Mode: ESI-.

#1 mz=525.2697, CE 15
strong (>30%): 525.268 [precursor]
medium (5-30%): 113.024 [C5H5O3-] 349.239 [C21H33O4- (C6H8O6 lost)]
weak (<5%): 85.029 [C4H5O2-] 149.061 [C9H9O2-] 349.202 [C20H29O5- (C7H12O5 lost)] 407.242 [C23H35O6- (C4H6O4 lost)] 479.224 481.284 [C26H41O8- (CO2 lost)] 507.259 [C27H39O9- (H2O lost)]
Best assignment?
Best ion formula, uncertain: C27H41O10-. Observed at 383 s.

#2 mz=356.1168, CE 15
strong (>30%): 276.161 [C16H22NO3- (SO3 lost)] 356.115 [precursor]
medium (5-30%): 122.038 135.046 [C8H7O2-] 164.085 165.087 227.111 [C12H19O2S- (C4H3NO4 lost)] 271.154 277.163
weak (<5%): 209.154 [C13H21O2- (C3HNO4S lost)]
Best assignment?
Ion C16H22NO6S-, likely [M-H]- of C16H23NO6S; structure open. Observed at 387 s.
Candidates for C16H23NO6S [M-H]-, with the chance of each: Desmethyltetrahydropiperine sulfate, O=C(CCCCc1ccc(O)c(OS(=O)(=O)O)c1)N1CCCCC1: 0.46; something else: 0.54

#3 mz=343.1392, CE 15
strong (>30%): 167.108 [C10H15O2- (C6H8O6 lost)]
medium (5-30%): 85.031 [C4H5O2-] 113.025 [C5H5O3-] 168.111
What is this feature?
Ion C16H23O8-, likely [M-H]- of C16H24O8; structure open. A better scan would help confirm this. Observed at 389 s.

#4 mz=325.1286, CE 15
strong (>30%): 149.097 [C10H13O- (C6H8O6 lost)]
medium (5-30%): 85.030 [C4H5O2-] 95.014 [C5H3O2-] 113.024 [C5H5O3-] 197.062 [C13H9O2- (C3H12O5 lost)] 311.146
weak (<5%): 150.100 175.024 [C6H7O6- (C10H14O lost)] 198.064 211.138
What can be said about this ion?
Best ion formula, uncertain: C16H21O7-. Observed at 394 s.
Candidates for C16H22O7 [M-H]-, with the chance of each: Cc1ccc(C(C)C)c(OC2OC(C(=O)O)C(O)C(O)C2O)c1: 0.13; 6-(4-butylphenoxy)-3,4,5-trihydroxyoxane-2-carboxylic acid, CCCCc1ccc(OC2OC(C(=O)O)C(O)C(O)C2O)cc1: 0.07; CC(C)Cc1ccc(OC2OC(C(=O)O)C(O)C(O)C2O)cc1: 0.03; something else: 0.77

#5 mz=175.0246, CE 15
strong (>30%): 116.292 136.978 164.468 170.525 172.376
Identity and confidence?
The ion is C6H7O6-. A better scan would help confirm this. Some main peaks are unassigned, so the spectrum may be mixed. Observed at 394 s.

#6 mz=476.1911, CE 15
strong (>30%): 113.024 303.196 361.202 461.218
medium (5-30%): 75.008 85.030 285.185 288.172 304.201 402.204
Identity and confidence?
Formula: undetermined. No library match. Observed at 395 s.

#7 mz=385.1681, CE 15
strong (>30%): 85.029 [C4H5O2-] 113.024 [C5H5O3-] 345.191 371.171 385.165 [precursor]
medium (5-30%): 87.009 [C3H3O3-] 95.014 [C5H3O2-] 113.097 [C7H13O-] 167.107 [C10H15O2-] 213.150 [C12H21O3- (C7H8O3S lost)]
What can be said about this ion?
Ion C19H29O6S-, likely [M-H]- of C19H30O6S; structure open. Likely class: Steroids and steroid derivatives. A better scan would help confirm this. Observed at 395 s.
Candidates for C19H30O6S [M-H]-, with the chance of each: CC12CCC(OS(=O)(=O)O)CC1=CCC1C2CCC2(C)C(O)C(O)CC12: 0.09; CC12CCC3C(CCC4C(O)C(OS(=O)(=O)O)CCC43C)C1CCC2=O: 0.07; 11-beta-Hydroxyandrosterone-3-sulfate, CC12CC(O)C3C(CCC4CC(OS(=O)(=O)O)CCC43C)C1CCC2=O: 0.07; CC12CCC(O)CC1=CC(O)C1C2CCC2(C)C(OS(=O)(=O)O)CCC12: 0.03; something else: 0.74

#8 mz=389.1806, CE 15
strong (>30%): 345.192 [C17H29O7- (CO2 lost)] 389.182 [precursor]
medium (5-30%): 85.030 [C4H5O2-] 113.024 [C5H5O3-] 167.107 [C10H15O2-] 213.152 215.165 [C12H23O3- (C6H6O6 lost)] 285.961 346.194 371.172 [C18H27O8- (H2O lost)]
What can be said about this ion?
Best ion formula, uncertain: C18H29O9-. Another ion of the same compound would help confirm this. Observed at 397 s.

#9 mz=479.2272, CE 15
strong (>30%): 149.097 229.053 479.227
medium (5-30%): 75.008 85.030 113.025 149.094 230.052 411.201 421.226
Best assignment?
Best ion formula, uncertain: C25H35O9-. A better scan would help confirm this. Some main peaks are unassigned, so the spectrum may be mixed. Observed at 398 s.

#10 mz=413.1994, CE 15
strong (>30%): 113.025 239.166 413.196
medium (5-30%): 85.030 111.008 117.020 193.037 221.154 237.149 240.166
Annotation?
Best ion formula, uncertain: C21H31O8-. What was isolated is the M+2 isotope of that ion. Observed at 399 s.

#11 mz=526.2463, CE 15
strong (>30%): 446.290 [C26H40NO5- (SO3 lost)] 526.247 [precursor]
medium (5-30%): 447.294
weak (<5%): 96.960 [HO4S-] 448.294
Which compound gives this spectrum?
Best ion formula, uncertain: C26H40NO8S-. Observed at 405 s.

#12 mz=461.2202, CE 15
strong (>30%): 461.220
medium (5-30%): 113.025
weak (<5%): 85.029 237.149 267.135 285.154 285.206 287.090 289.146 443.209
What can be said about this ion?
Best ion formula, uncertain: C25H33O8-. A better scan would help confirm this. Observed at 406 s.

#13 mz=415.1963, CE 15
strong (>30%): 239.164 [C14H23O3- (C6H8O6 lost)] 415.198 [precursor]
medium (5-30%): 85.030 [C4H5O2-] 113.026 179.145 [C12H19O-] 181.159 [C12H21O-] 197.151 240.167 241.181 [C14H25O3- (C6H6O6 lost)]
weak (<5%): 238.149
Which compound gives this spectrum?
Best ion formula, uncertain: C20H31O9-. Observed at 406 s.

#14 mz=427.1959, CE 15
strong (>30%): 113.024 [C5H5O3-] 209.156 [C13H21O2-] 251.165 [C15H23O3- (C6H8O6 lost)] 253.180 [C15H25O3- (C6H6O6 lost)] 427.196 [precursor]
medium (5-30%): 85.030 [C4H5O2-] 251.156 252.166 260.143 275.164 [C17H23O3- (C4H8O6 lost)]
Annotation?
Best ion formula, uncertain: C21H31O9-. A better scan would help confirm this. Observed at 407 s.

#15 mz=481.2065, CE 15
strong (>30%): 305.175 [C18H25O4- (C6H8O6 lost)] 481.208 [precursor]
medium (5-30%): 85.030 [C4H5O2-] 113.025 [C5H5O3-] 136.053 149.061 [C9H9O2-] 175.025 [C6H7O6-] 261.186 [C17H25O2-] 304.167 306.178
Best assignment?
Best ion formula, uncertain: C24H33O10-. A better scan would help confirm this. Observed at 409 s.

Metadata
Instrument: Waters SYNAPT G2-S
